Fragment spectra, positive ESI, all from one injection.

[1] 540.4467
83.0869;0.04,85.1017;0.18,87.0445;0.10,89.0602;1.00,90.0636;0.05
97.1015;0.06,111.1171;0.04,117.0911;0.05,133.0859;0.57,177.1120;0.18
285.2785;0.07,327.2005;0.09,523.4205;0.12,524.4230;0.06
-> Tentatively CCCCCCCCCCCCCCOCCOCCOCCOCCOCCOCCOCCO or a related isomer (C28H58O8, [M+NH4]+). Likely class: Organooxygen compounds. (p = 0.53). RT = 6.1 min.
Fragment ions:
- 523.4205 = C28H59O8+ (NH3 lost)
- 327.2005 = C14H31O8+
- 285.2785 = C18H37O2+
- 117.0911 = C6H13O2+
- 111.1171 = C8H15+
- 97.1015 = C7H13+
- 87.0445 = C4H7O2+
- 85.1017 = C6H13+
Chance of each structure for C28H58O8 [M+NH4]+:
- CCCCCCCCCCCCCCOCCOCCOCCOCCOCCOCCOCCO (0.53)
- other (0.47)

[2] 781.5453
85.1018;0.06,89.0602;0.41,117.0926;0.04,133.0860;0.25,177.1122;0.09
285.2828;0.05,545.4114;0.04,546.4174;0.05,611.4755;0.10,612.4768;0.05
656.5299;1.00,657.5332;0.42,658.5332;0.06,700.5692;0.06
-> Fragments with one fitting formula: 133.0860 C6H13O3+, 89.0602 C4H9O2+, 85.1018 C6H13+. Possible markers: 133.0860 (polyethylene glycol unit), 89.0602 (polyethylene glycol unit). RT = 6.1 min

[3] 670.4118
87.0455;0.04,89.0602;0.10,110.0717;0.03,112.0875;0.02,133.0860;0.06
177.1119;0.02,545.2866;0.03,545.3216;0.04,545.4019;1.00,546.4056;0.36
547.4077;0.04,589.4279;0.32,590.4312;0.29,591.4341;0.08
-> Fragments with one fitting formula: 133.0860 C6H13O3+, 89.0602 C4H9O2+. RT = 6.1 min

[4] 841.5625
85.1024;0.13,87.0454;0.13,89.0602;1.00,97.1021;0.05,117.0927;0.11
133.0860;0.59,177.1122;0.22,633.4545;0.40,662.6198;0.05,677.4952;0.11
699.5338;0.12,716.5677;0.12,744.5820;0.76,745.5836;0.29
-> Fragments with one fitting formula: 133.0860 C6H13O3+, 97.1021 C7H13+, 89.0602 C4H9O2+. Possible markers: 133.0860 (polyethylene glycol unit), 89.0602 (polyethylene glycol unit). RT = 6.1 min

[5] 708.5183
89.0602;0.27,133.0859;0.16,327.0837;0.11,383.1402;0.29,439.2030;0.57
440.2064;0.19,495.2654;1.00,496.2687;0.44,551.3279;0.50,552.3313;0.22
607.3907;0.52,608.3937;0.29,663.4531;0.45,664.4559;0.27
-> Fragments with one fitting formula: 133.0859 C6H13O3+, 89.0602 C4H9O2+. Possible markers: 133.0859 (polyethylene glycol unit), 89.0602 (polyethylene glycol unit). RT = 6.1 min

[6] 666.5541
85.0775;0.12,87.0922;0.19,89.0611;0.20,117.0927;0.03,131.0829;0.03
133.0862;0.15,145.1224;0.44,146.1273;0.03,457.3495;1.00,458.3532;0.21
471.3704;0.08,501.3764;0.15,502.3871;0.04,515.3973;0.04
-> Fragments with one fitting formula: 145.1224 C8H17O2+, 133.0862 C6H13O3+, 87.0922 C4H11N2+. Possible markers: 133.0862 (polyethylene glycol unit). RT = 6.2 min

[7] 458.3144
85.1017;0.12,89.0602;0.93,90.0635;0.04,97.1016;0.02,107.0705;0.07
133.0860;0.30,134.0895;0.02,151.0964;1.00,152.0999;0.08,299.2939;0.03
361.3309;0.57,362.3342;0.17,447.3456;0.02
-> [M+NH4]+ of C21H44O7S; probably 2-[2-(2-pentadecoxyethoxy)ethoxy]ethyl hydrogen sulfate, CCCCCCCCCCCCCCCOCCOCCOCCOS(=O)(=O)O or a near isomer. Likely class: Organic sulfuric acids and derivatives. (p = 0.71). RT = 6.2 min.
Fragment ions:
- 361.3309 = C21H45O4+ (H3NO3S lost)
- 151.0964 = C6H15O4+
- 133.0860 = C6H13O3+
- 107.0705 = C4H11O3+
- 89.0602 = C4H9O2+
- 85.1017 = C6H13+
Chance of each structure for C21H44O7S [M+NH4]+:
- 2-[2-(2-pentadecoxyethoxy)ethoxy]ethyl hydrogen sulfate, CCCCCCCCCCCCCCCOCCOCCOCCOS(=O)(=O)O (0.71)
- other (0.29)

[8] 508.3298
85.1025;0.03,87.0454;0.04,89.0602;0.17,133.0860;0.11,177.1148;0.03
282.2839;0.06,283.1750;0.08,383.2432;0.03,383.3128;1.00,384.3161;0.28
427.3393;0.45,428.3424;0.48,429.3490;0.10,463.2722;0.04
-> Fragments with one fitting formula: 133.0860 C6H13O3+, 89.0602 C4H9O2+. Possible markers: 89.0602 (polyethylene glycol unit). RT = 6.2 min

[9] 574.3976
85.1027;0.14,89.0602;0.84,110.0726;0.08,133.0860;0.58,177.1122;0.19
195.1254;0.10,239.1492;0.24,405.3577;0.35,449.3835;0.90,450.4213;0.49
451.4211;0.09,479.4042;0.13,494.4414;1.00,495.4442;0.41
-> Mass differences fit SO3 to 494.4414. Fragments with one fitting formula: 133.0860 C6H13O3+, 89.0602 C4H9O2+. Possible markers: 133.0860 (polyethylene glycol unit), 89.0602 (polyethylene glycol unit). RT = 6.2 min

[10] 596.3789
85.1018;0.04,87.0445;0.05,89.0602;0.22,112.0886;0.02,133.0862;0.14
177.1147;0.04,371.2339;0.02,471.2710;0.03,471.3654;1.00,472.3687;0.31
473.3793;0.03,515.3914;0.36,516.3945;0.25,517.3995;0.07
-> Fragments with one fitting formula: 133.0862 C6H13O3+, 89.0602 C4H9O2+, 87.0445 C4H7O2+. Possible markers: 89.0602 (polyethylene glycol unit). RT = 6.3 min

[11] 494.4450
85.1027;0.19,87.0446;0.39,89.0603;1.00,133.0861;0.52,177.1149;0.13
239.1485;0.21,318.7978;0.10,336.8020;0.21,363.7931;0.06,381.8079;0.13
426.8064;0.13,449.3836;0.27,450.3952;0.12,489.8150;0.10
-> Fragments with one fitting formula: 133.0861 C6H13O3+, 89.0603 C4H9O2+, 87.0446 C4H7O2+. Possible markers: 133.0861 (polyethylene glycol unit), 89.0603 (polyethylene glycol unit). RT = 6.3 min

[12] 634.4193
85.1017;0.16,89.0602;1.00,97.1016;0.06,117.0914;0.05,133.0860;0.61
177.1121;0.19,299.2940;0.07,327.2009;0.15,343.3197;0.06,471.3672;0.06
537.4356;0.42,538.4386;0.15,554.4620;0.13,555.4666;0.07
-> Ion C29H64NO11S+, likely [M+NH4]+ of C29H60O11S; structure open. (p = 0.87). RT = 6.3 min.
Fragment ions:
- 537.4356 = C29H61O8+ (H3NO3S lost)
- 471.3672 = C27H51O6+ (C2H13NO5S lost)
- 343.3197 = C21H43O3+
- 327.2009 = C14H31O8+
- 299.2940 = C19H39O2+
- 177.1121 = C8H17O4+
- 133.0860 = C6H13O3+
- 117.0914 = C6H13O2+
- 97.1016 = C7H13+
- 89.0602 = C4H9O2+
- 85.1017 = C6H13+
Chance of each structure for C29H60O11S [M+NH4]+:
- CCCCCCCCCCCCCCCOCCOCCOCCOCCOCCOCCOCCOS(=O)(=O)O (in silico) (0.15)
- other (0.85)

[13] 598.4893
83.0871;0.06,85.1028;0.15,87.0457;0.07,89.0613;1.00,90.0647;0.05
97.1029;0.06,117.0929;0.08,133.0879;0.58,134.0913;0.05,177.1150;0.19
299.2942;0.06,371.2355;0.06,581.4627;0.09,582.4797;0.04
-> Tentative composition C31H68NO9+. A better scan would help confirm this. Much of the strong signal is not assigned to this ion. RT = 6.3 min

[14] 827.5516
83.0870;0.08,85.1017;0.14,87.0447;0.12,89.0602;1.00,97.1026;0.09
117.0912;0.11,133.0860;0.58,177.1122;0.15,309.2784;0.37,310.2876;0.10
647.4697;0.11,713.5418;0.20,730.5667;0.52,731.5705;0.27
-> Fragments with one fitting formula: 133.0860 C6H13O3+, 117.0912 C6H13O2+, 89.0602 C4H9O2+, 87.0447 C4H7O2+, 85.1017 C6H13+. Possible markers: 133.0860 (polyethylene glycol unit), 89.0602 (polyethylene glycol unit). RT = 6.3 min

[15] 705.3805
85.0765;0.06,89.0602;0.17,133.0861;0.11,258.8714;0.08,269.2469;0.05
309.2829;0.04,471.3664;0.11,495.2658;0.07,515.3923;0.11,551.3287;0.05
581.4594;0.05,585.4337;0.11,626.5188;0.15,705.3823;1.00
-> Fragments with one fitting formula: 133.0861 C6H13O3+, 89.0602 C4H9O2+, 85.0765 C4H9N2+. Possible markers: 133.0861 (polyethylene glycol unit), 89.0602 (polyethylene glycol unit). RT = 6.3 min

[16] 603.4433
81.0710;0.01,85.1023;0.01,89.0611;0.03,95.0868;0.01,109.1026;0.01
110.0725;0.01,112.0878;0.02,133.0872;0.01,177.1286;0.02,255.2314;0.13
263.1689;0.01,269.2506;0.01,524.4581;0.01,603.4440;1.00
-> Tentative composition C31H64NaO9+. This ion alone may not settle the call. (p = 0.69). RT = 6.3 min.
Fragment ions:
- 603.4440 = precursor
- 255.2314 = C16H31O2+

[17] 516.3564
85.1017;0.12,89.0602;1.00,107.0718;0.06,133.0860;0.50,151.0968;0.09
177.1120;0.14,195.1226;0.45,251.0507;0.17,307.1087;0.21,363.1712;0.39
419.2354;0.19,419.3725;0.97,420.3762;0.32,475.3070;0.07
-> Tentatively CCCCCCCCCCCCCCCCOCCOCCOCCOCCOS(=O)(=O)O or a related isomer (C24H50O8S, [M+NH4]+). Likely class: Organic sulfuric acids and derivatives. (p = 0.61). RT = 6.5 min.
Fragment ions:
- 419.3725 = C24H51O5+ (H3NO3S lost)
- 195.1226 = C8H19O5+
- 177.1120 = C8H17O4+
- 151.0968 = C6H15O4+
- 133.0860 = C6H13O3+
- 89.0602 = C4H9O2+
- 85.1017 = C6H13+
Chance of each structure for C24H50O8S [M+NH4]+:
- CCCCCCCCCCCCCCCCOCCOCCOCCOCCOS(=O)(=O)O (0.61)
- other (0.39)

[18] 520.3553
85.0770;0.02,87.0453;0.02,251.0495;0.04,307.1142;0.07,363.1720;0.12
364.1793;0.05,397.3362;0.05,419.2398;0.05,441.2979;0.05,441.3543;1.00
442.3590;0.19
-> Tentative composition C30H51NO4P+. (p = 0.68). RT = 6.5 min.
Fragment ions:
- 363.1720 = C20H28O4P+ (C10H23N lost)

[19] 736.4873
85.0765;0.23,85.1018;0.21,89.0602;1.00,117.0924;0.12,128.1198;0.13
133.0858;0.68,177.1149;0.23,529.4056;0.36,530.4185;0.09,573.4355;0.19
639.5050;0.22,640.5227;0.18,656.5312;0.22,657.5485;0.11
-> Tentative composition C34H74NO13S+. (p = 0.72). RT = 6.5 min.
Fragment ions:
- 639.5050 = C34H71O10+ (H3NO3S lost)
- 573.4355 = C32H61O8+ (C2H13NO5S lost)
- 177.1149 = C11H15NO+•
- 133.0858 = C6H13O3+
- 89.0602 = C4H9O2+
- 85.1018 = C6H13+

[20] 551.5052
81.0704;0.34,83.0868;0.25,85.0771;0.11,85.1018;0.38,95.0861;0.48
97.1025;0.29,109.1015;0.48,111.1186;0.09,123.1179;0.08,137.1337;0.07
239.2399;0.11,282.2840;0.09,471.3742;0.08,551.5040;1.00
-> Fragments with one fitting formula: 109.1015 C8H13+, 95.0861 C7H11+, 85.1018 C6H13+, 81.0704 C6H9+. Candidate ion formulas, none certain: C35H67O4+ (score 0.28, explains 35%). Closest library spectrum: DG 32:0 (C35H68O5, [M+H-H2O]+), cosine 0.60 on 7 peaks; too weak to name it. RT = 6.6 min

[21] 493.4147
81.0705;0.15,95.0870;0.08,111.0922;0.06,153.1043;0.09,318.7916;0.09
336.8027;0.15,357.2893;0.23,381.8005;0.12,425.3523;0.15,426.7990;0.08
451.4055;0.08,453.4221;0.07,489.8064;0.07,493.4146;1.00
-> Mass differences fit C2H2O to 451.4055, C5H8 to 425.3523. Fragments with one fitting formula: 111.0922 C6H11N2+, 81.0705 C6H9+. RT = 6.8 min

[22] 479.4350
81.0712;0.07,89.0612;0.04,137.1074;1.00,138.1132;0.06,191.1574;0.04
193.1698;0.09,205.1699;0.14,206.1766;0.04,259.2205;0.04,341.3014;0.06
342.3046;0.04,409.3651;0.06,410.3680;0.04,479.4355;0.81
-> Fragments with one fitting formula: 137.1074 C8H13N2+. Candidate ion formulas, none certain: C33H55N2+ (score 0.36, explains 40%). RT = 6.8 min

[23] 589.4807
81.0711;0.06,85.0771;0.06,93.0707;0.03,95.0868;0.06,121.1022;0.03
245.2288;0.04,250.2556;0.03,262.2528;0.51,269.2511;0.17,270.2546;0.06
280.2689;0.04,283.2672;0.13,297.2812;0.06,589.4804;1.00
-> The ion is C35H66NaO5+. This ion alone may not settle the call. RT = 6.8 min

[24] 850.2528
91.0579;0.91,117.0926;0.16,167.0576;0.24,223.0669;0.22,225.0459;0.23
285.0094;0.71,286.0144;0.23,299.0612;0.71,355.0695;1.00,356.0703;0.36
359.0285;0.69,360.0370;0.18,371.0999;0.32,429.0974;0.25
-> Reads as siloxane background ion. (p = 0.95). RT = 6.8 min

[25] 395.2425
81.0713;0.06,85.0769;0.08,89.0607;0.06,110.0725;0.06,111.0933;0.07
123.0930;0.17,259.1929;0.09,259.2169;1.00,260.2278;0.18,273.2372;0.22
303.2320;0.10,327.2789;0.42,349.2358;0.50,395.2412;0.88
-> Tentative composition C22H35O6+. A better scan would help confirm this. Much of the strong signal is not assigned to this ion. RT = 6.8 min

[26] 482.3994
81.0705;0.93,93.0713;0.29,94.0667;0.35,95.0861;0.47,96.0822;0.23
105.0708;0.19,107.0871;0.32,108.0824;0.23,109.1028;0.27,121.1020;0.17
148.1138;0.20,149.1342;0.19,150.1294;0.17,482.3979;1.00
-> Fragments with one fitting formula: 121.1020 C9H13+, 95.0861 C7H11+, 81.0705 C6H9+. RT = 6.9 min

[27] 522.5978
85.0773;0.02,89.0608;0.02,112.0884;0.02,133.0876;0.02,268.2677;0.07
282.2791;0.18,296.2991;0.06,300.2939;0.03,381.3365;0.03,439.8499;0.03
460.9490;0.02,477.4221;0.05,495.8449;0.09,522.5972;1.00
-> Tentative composition C36H76N+. A better scan would help confirm this. RT = 6.9 min

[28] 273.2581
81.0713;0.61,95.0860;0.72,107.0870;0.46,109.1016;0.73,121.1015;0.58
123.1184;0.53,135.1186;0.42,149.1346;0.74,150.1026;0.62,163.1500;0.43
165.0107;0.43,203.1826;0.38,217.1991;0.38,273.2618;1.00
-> The ion is C20H33+. RT = 7.0 min

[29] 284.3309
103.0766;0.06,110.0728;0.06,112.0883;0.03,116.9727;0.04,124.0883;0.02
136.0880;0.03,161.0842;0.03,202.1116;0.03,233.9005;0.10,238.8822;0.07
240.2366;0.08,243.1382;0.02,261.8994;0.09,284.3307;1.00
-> No annotation. RT = 7.0 min

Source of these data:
Sample origin: Homo sapiens
MS platform: Q Exactive
Preparation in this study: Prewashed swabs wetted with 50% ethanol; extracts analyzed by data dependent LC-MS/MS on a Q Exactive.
Study design: Skin and clothing surfaces of volunteers were swabbed to map the chemicals found on the body and belongings. Samples from head, hands, face, pants and shoes were collected from several volunteers and analyzed by untargeted MS/MS.
Sample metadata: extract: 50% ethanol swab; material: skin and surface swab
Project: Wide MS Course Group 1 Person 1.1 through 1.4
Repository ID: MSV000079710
